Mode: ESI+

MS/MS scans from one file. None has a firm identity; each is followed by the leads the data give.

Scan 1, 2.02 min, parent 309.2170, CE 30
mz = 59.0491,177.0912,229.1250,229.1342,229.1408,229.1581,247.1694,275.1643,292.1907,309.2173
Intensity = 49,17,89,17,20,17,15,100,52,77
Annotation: Tentative composition C17H29N2O3+.

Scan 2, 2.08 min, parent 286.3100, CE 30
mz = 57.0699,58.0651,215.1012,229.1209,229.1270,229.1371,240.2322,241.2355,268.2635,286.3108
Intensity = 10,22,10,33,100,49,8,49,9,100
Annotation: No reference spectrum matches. Formula: undetermined. Small ions: 58.0651 C3H8N+, 57.0699 C4H9+.

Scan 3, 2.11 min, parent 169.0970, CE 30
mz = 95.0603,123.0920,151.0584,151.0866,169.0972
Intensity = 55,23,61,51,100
label = C5H7N2+ (C3H6O2 lost),C7H11N2+ (CH2O2 lost),-,C8H11N2O+ (H2O lost),C8H13N2O2+ (precursor)
Annotation: Ion C8H13N2O2+, likely [M+H]+ of C8H12N2O2; structure open.

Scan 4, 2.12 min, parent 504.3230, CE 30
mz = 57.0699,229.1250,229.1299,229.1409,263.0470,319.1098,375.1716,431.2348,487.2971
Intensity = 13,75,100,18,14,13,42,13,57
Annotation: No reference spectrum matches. Formula: undetermined. Neutral losses: NH3 to 487.2971. Small ions: 57.0699 C4H9+.

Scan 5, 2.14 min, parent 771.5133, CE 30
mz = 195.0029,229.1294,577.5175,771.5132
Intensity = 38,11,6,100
label = C3H9NaO6P+,-,-,C40H77NaO10P+ (precursor)
Annotation: Tentative composition C40H77NaO10P+.

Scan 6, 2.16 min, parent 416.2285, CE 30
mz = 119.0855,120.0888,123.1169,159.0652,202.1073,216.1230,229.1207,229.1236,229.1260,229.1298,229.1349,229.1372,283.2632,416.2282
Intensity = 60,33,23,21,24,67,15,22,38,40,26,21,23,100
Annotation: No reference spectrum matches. Formula: undetermined. Small ions: 159.0652 C7H11O4+, 123.1169 C9H15+, 119.0855 C9H11+.

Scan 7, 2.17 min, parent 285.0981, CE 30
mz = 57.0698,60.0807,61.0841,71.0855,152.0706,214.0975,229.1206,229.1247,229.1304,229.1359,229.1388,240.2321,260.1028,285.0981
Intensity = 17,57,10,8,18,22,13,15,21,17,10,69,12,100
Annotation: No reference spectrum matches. Formula: undetermined. Small ions: 152.0706 C8H10NO2+, 71.0855 C5H11+, 60.0807 C3H10N+, 57.0698 C4H9+.

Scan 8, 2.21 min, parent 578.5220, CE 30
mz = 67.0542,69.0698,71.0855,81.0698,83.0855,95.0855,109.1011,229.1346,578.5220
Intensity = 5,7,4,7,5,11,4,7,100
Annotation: Tentative composition C37H69O4+.

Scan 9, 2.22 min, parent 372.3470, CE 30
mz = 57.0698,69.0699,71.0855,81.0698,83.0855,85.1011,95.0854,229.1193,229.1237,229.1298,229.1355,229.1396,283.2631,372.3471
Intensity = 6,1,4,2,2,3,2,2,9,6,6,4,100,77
label = C4H9+,-,C5H11+,-,-,-,-,-,-,-,-,-,C18H35O2+ (C4H11NO lost),C22H46NO3+ (precursor)
Annotation: [M]+ of C22H46NO3; probably 2-hexadecanoyloxyethyl-(2-hydroxyethyl)-dimethylazanium, CCCCCCCCCCCCCCCC(=O)OCC[N+](C)(C)CCO or a near isomer.
Possible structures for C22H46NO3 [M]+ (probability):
- 2-hexadecanoyloxyethyl-(2-hydroxyethyl)-dimethylazanium, CCCCCCCCCCCCCCCC(=O)OCC[N+](C)(C)CCO 0.71
- other 0.29

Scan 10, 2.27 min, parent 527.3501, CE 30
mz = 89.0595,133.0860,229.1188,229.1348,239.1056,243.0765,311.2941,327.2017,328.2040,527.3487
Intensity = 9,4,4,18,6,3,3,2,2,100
label = -,-,-,-,-,-,C20H39O2+,-,-,C26H52N2NaO5S+ (precursor)
Annotation: Ion C26H52N2NaO5S+, likely [M+Na]+ of C26H52N2O5S; structure open. This ion alone may not settle the call.

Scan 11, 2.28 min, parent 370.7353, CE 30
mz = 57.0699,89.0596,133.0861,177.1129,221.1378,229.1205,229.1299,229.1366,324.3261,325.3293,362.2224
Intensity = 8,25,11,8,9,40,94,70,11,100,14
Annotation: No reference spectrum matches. Formula: undetermined. Small ions: 133.0861 C6H13O3+, 89.0596 C4H9O2+, 57.0699 C4H9+.

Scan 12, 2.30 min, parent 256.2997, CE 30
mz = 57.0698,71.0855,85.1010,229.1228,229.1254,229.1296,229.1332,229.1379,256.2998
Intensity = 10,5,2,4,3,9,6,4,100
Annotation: The ion is C17H38N+.

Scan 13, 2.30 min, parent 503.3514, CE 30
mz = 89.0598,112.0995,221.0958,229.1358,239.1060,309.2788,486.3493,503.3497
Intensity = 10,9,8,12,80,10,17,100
label = -,-,-,-,-,C20H37O2+ (C6H14N2O3S lost),-,C26H51N2O5S+ (precursor)
Annotation: Tentative composition C26H51N2O5S+.

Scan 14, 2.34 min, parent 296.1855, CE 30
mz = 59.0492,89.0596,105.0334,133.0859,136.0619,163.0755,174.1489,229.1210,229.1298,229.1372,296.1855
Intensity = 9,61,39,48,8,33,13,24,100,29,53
label = C3H7O+,-,C7H5O+ (C9H21NO3 lost),-,-,C10H11O2+ (C6H15NO2 lost),C9H20NO2+ (C7H6O2 lost),-,-,-,C16H26NO4+ (precursor)
Annotation: Tentative composition C16H26NO4+.

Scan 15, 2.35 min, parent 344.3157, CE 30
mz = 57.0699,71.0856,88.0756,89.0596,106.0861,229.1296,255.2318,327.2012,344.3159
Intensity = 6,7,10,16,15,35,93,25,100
label = C4H9+,C5H11+,C4H10NO+,-,C4H12NO2+,-,C16H31O2+ (C4H11NO lost),-,C20H42NO3+ (precursor)
Annotation: Ion C20H42NO3+, likely [M+H]+ of C20H41NO3; structure open. Class: Fatty Acyls.
